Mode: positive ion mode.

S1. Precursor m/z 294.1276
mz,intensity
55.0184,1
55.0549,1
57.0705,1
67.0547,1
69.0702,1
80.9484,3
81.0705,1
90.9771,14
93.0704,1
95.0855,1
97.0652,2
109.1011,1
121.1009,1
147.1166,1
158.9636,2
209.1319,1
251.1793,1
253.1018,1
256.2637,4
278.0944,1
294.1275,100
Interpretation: Low-mass fragments fit 97.0652 C6H9O+, 95.0855 C7H11+, 93.0704 C7H9+, 81.0705 C6H9+, 69.0702 C5H9+, 67.0547 C5H7+, 55.0184 C3H3O+. No formula scored well. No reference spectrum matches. tR 10.1 min.

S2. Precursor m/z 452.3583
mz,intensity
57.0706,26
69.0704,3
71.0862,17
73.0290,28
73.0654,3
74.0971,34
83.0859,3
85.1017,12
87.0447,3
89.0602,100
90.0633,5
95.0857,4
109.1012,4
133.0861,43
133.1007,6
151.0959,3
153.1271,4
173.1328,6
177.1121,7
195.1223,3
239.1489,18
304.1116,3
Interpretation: Tentative composition C23H50NO7+. Class: Carboxylic acids and derivatives. (p = 0.87). tR 10.1 min.
Peak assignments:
m/z 239.1489 C10H23O6+
m/z 177.1121 C8H17O4+
m/z 173.1328 C13H17+
m/z 153.1271 C10H17O+
m/z 133.1007 C10H13+
m/z 133.0861 C6H13O3+
m/z 89.0602 C4H9O2+
m/z 85.1017 C6H13+
m/z 73.0290 C3H5O2+
m/z 71.0862 C5H11+
m/z 57.0706 C4H9+

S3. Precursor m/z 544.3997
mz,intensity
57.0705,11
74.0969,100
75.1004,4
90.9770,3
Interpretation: Tentative composition C33H54NO5+. (p = 0.80). tR 10.1 min.
Peak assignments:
m/z 74.0969 C4H12N+
m/z 57.0705 C4H9+

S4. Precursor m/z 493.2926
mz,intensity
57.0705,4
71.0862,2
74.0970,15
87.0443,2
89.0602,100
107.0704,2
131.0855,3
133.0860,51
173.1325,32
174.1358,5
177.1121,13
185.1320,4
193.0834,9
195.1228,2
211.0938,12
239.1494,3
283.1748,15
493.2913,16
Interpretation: Tentative composition C29H42NaO5+. Another ion of the same compound would help confirm this. (p = 0.58). tR 10.1 min.
Peak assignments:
m/z 493.2913 C29H42NaO5+ (precursor)
m/z 211.0938 C9H16NaO4+
m/z 193.0834 C9H14NaO3+
m/z 185.1320 C14H17+
m/z 173.1325 C13H17+

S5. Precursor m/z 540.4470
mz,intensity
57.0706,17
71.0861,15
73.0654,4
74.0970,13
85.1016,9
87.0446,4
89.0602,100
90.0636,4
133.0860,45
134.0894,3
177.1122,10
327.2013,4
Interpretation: Tentatively CCCCCCCCCCCCCCOCCOCCOCCOCCOCCOCCOCCO or a related isomer (C28H58O8, [M+NH4]+). Class: Organooxygen compounds. (p = 0.52). tR 10.2 min.
Structure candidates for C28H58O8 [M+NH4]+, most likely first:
CCCCCCCCCCCCCCOCCOCCOCCOCCOCCOCCOCCO, p=36%
none of these, p=64%
Peak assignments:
m/z 327.2013 C14H31O8+
m/z 85.1016 C6H13+
m/z 73.0654 C4H9O+
m/z 71.0861 C5H11+
m/z 57.0706 C4H9+

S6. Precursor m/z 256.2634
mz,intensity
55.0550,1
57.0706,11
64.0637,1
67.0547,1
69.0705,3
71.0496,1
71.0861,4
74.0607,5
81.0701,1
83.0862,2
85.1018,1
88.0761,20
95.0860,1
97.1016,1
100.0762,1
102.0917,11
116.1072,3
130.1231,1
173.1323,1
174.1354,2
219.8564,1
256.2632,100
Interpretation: [M+H]+ of C16H33NO; probably Palmitamide, CCCCCCCCCCCCCCCC(N)=O or a near isomer. Class: Fatty Acyls. (p = 0.87). tR 10.1 min.
Structure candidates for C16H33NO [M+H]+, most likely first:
Palmitamide, CCCCCCCCCCCCCCCC(N)=O, p=87%
none of these, p=13%
Peak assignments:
m/z 256.2632 C16H34NO+ (precursor)
m/z 130.1231 C7H16NO+ loss of C9H18
m/z 116.1072 C6H14NO+ loss of C10H20
m/z 102.0917 C5H12NO+ loss of C11H22
m/z 100.0762 C5H10NO+ loss of C11H24
m/z 97.1016 C7H13+ loss of C9H21NO
m/z 95.0860 C7H11+ loss of C9H23NO
m/z 88.0761 C4H10NO+ loss of C12H24
m/z 85.1018 C6H13+ loss of C10H21NO
m/z 83.0862 C6H11+ loss of C10H23NO
m/z 81.0701 C6H9+ loss of C10H25NO
m/z 74.0607 C3H8NO+ loss of C13H26
m/z 71.0861 C5H11+ loss of C11H23NO
m/z 71.0496 C4H7O+ loss of C12H27N
m/z 69.0705 C5H9+ loss of C11H25NO
m/z 67.0547 C5H7+ loss of C11H27NO
m/z 57.0706 C4H9+ loss of C12H25NO
m/z 55.0550 C4H7+

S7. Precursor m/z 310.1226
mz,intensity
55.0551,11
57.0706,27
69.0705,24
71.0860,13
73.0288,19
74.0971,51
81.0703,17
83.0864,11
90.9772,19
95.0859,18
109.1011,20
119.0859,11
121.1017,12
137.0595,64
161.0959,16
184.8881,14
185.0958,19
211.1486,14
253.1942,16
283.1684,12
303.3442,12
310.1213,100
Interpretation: Low-mass fragments fit 121.1017 C9H13+, 119.0859 C9H11+, 109.1011 C8H13+, 95.0859 C7H11+, 81.0703 C6H9+, 73.0288 C3H5O2+, 71.0860 C5H11+. No formula scored well. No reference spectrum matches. tR 10.1 min.

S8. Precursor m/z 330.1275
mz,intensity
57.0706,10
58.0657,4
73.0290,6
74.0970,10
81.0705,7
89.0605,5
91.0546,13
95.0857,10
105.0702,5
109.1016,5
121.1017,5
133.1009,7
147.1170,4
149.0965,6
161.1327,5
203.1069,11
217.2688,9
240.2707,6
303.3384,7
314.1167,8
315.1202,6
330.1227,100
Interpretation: Low-mass fragments fit 161.1327 C12H17+, 149.0965 C10H13O+, 147.1170 C11H15+, 121.1017 C9H13+, 109.1016 C8H13+, 105.0702 C8H9+, 95.0857 C7H11+, 91.0546 C7H7+, 81.0705 C6H9+, 74.0970 C4H12N+, 73.0290 C3H5O2+. Commonly read as 91.0546 (benzyl or tropylium), though other structures fit. No formula scored well. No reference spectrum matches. tR 10.2 min.

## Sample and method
Source given for the study: environmental samples
MS platform: Q Exactive HF
Preparation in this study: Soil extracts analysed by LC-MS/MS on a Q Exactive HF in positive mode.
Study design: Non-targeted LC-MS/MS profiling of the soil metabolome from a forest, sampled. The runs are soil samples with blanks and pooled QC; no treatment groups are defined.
Material: forest soil
Setting: forest
Method: positive mode LC-MS/MS, Q Exactive HF
Data set: Tuebingen Forest Soil Meta-Metabolome
